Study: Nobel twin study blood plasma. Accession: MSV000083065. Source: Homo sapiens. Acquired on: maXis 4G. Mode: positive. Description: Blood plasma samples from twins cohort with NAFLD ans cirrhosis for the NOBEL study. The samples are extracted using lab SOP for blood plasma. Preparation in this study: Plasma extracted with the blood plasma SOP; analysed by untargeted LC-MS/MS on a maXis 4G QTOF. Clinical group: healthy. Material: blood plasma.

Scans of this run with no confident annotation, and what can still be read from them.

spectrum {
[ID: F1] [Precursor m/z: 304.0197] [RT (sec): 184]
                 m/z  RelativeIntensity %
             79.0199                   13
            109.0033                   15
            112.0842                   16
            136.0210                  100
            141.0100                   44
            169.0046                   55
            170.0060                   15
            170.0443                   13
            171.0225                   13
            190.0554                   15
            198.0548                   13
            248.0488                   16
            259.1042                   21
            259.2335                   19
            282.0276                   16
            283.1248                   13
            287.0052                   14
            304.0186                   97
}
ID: Ion formula probably C15H11ClNO2S+.

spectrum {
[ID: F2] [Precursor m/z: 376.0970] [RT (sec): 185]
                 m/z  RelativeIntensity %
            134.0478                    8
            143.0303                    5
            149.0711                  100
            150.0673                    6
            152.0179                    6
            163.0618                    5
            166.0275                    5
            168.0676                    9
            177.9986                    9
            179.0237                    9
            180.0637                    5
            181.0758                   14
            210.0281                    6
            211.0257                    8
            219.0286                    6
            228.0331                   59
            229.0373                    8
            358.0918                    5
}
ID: [M+H]+ of C17H17N3O5S; best candidate, uncertain: COc1ccc2nc(S(=O)Cc3ncc(C(=O)O)c(OC)c3C)[nH]c2c1. Confidence 0.53.
Fragment ions: 149.0711 C8H9N2O+; 150.0673 C7H8N3O+; 166.0275 C3H8N3O3S+; 181.0758 C12H9N2+ loss of C5H9NO5S; 219.0286 C11H7O5+ loss of C6H11N3S; 228.0331 C9H10NO4S+ loss of C8H8N2O
Candidates for C17H17N3O5S [M+H]+, with the chance of each: COc1ccc2nc(S(=O)Cc3ncc(C(=O)O)c(OC)c3C)[nH]c2c1, p=53%; none of these, p=47%

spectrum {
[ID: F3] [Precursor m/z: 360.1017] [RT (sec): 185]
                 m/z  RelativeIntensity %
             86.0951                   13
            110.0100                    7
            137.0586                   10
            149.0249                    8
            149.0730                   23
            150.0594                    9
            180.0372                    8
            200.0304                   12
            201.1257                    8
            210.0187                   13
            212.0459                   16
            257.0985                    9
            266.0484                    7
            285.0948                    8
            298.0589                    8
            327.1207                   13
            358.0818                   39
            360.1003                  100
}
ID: Ion formula C17H18N3O4S+; adduct and structure open. A better scan would help confirm this.

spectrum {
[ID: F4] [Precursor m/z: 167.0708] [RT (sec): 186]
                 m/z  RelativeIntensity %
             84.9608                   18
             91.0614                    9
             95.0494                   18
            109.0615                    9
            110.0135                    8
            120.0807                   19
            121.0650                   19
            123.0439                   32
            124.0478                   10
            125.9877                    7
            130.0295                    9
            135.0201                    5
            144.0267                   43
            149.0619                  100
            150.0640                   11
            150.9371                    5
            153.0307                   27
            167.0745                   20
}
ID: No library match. No formula scored well. Mass differences fit CH2O2 to 121.0650. Small ions: 123.0439 C7H7O2+, 121.0650 C8H9O+, 95.0494 C6H7O+.

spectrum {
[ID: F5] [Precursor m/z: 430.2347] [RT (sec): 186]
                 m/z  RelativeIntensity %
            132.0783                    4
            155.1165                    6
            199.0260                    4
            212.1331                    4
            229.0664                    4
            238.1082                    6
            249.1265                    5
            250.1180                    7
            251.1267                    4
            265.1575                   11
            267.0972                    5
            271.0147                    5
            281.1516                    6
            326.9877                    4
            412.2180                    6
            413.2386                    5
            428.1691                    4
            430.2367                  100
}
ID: Ion formula probably C23H32N3O5+. A better scan would help confirm this.

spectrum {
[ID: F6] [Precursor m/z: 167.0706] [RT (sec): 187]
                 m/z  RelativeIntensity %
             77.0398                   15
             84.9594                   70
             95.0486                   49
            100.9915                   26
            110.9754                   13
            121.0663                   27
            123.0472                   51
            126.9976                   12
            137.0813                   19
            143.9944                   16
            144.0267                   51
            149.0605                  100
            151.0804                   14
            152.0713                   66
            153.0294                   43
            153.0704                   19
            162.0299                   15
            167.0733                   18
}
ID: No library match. No formula scored well. Mass differences fit H2O to 149.0605.

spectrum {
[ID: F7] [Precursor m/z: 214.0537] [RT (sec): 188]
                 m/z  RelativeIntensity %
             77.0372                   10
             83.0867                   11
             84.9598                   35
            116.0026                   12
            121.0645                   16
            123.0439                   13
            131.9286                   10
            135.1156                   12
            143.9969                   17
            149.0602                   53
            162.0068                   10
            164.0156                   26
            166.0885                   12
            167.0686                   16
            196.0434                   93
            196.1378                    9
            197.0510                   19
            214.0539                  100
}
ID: Ion formula probably C9H12NO3S+. Confidence 0.60.
Fragment ions: 121.0645 C8H9O+ loss of CH3NO2S; 123.0439 C7H7O2+ loss of C2H5NOS; 149.0602 C9H9O2+ loss of H3NOS; 196.0434 C9H10NO2S+ loss of H2O; 197.0510 C9H11NO2S+•; 214.0539 C9H12NO3S+ precursor

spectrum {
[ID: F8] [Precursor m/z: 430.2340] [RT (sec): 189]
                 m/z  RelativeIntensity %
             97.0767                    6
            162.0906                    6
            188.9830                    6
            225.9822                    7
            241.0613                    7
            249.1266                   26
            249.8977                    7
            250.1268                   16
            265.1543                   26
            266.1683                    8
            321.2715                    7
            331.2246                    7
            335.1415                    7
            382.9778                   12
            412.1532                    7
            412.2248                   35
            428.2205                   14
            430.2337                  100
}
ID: Ion formula probably C23H32N3O5+.

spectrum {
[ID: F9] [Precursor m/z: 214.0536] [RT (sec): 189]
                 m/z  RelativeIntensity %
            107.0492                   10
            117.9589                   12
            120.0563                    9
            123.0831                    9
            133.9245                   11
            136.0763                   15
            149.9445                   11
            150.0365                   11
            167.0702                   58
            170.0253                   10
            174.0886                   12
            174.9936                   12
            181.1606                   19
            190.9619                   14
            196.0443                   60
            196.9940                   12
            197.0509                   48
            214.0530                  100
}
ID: Ion formula probably C9H12NO3S+. A better scan would help confirm this.

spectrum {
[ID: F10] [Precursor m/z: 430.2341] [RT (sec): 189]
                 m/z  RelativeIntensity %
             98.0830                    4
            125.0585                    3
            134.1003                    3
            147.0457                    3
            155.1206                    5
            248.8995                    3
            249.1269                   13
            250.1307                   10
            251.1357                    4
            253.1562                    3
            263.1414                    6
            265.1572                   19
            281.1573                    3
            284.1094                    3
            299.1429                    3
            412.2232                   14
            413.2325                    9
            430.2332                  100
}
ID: Ion formula probably C23H32N3O5+. Confidence 0.53.
Fragment ions: 125.0585 C5H7N3O+•; 249.1269 C18H17O+ loss of C5H15N3O4; 250.1307 C13H18N2O3+•; 263.1414 C17H17N3+•; 265.1572 C17H19N3+•; 299.1429 C22H19O+ loss of CH13N3O4; 412.2232 C23H30N3O4+ loss of H2O; 413.2325 C23H31N3O4+•; 430.2332 C23H32N3O5+ precursor

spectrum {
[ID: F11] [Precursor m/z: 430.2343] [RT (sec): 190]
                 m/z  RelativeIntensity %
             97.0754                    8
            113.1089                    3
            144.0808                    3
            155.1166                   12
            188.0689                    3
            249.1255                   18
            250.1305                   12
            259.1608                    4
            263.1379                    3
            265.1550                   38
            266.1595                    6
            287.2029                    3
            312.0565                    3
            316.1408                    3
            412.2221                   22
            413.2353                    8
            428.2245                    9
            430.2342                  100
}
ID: Ion formula probably C23H32N3O5+.

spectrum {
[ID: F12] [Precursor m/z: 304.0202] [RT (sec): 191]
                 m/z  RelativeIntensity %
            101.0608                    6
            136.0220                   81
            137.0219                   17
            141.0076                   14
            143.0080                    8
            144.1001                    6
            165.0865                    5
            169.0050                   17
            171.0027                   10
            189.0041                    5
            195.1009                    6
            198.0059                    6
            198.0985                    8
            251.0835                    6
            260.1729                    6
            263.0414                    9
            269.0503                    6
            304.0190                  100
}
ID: Ion formula probably C15H11ClNO2S+. A better scan would help confirm this. Confidence 0.82.
Fragment ions: 136.0220 C7H6NS+ loss of C8H5ClO2; 169.0050 C8H6ClO2+ loss of C7H5NS; 304.0190 C15H11ClNO2S+ precursor
Candidates for C15H11ClNO2S [M]+, with the chance of each: O=C(O)C(c1ccccc1Cl)[n+]1ccc2sccc2c1, p=10%; none of these, p=90%

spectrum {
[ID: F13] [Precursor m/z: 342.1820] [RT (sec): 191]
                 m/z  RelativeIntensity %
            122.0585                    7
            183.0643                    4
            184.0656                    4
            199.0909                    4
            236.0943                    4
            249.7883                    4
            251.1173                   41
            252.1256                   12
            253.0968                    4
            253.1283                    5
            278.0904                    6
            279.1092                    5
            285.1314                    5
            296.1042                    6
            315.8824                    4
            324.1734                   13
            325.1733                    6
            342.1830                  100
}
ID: C19H24N3O3+; most likely C19H23N3O3 as [M+H]+. No structure assigned. Confidence 0.76.
Fragment ions: 183.0643 C7H9N3O3+•; 251.1173 C16H15N2O+ loss of C3H9NO2; 252.1256 C16H16N2O+•; 253.0968 C15H13N2O2+ loss of C4H11NO; 342.1830 C19H24N3O3+ precursor

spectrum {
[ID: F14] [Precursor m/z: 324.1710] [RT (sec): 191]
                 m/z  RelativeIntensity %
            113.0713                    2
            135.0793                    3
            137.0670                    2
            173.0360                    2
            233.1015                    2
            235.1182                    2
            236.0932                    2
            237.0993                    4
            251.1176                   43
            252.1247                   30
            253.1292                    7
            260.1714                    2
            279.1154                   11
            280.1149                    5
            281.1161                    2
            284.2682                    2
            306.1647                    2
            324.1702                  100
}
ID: Ion formula C19H22N3O2+; adduct and structure open. A better scan would help confirm this.

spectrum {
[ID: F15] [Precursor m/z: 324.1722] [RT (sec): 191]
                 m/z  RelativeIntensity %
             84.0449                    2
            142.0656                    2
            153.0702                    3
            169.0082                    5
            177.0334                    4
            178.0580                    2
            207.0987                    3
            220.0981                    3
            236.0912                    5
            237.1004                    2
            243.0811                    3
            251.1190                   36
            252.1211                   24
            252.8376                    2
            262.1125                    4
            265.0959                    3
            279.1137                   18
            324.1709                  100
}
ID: C19H22N3O2+; most likely C19H21N3O2 as [M+H]+. No structure assigned. A better scan would help confirm this. Confidence 0.81.
Fragment ions: 84.0449 C4H6NO+; 142.0656 C10H8N+ loss of C9H14N2O2; 153.0702 C12H9+ loss of C7H13N3O2; 251.1190 C16H15N2O+ loss of C3H7NO; 279.1137 C17H15N2O2+ loss of C2H7N; 324.1709 C19H22N3O2+ precursor
